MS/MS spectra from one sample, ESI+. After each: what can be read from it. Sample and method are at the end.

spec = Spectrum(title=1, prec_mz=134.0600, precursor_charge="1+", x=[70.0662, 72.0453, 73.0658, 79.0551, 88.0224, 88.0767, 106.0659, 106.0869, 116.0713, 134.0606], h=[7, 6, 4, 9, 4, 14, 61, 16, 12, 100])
Small ions: 106.0659 C7H8N+, 79.0551 C6H7+, 72.0453 C3H6NO+. Observed at 143 s.

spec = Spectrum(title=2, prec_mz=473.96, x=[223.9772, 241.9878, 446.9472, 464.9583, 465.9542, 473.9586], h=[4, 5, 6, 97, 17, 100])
Likely inorganic or metal-containing ion. Estimated probability 0.80. Observed at 153 s.

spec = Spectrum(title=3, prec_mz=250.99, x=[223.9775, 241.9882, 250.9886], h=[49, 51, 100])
Likely inorganic or metal-containing ion. Estimated probability 0.80. Observed at 137 s.

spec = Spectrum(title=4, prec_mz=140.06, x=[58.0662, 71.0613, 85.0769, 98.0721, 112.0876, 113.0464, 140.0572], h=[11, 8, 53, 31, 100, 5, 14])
Small ions: 71.0613 C3H7N2+. Observed at 136 s.

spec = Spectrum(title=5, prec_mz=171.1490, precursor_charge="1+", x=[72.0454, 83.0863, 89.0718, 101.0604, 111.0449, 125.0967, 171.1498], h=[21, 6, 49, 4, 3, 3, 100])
Small ions: 125.0967 C8H13O+, 89.0718 C3H9N2O+, 83.0863 C6H11+. Observed at 141 s.

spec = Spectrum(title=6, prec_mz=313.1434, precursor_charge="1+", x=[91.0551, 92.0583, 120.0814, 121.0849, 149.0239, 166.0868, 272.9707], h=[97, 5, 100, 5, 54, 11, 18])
Small ions: 120.0814 C8H10N+, 91.0551 C7H7+. Observed at 147 s.

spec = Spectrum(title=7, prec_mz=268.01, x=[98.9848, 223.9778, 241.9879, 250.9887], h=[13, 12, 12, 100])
Likely inorganic or metal-containing ion. Estimated probability 0.80. Observed at 145 s.

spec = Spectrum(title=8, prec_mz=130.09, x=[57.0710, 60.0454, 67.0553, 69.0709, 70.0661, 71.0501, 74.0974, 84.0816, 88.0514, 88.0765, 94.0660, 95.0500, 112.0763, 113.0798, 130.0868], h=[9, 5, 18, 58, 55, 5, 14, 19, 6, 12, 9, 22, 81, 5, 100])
No confident match or formula. Observed at 150 s.

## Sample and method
Acquired on: Q Exactive
Preparation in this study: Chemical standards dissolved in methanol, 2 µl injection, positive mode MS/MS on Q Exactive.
Run details: material: chemical standards of root exudate compounds; run type: standard; extract: methanol; method: positive mode MS/MS, Q Exactive, 2 µl injection
Dataset: Library of exudate compounds
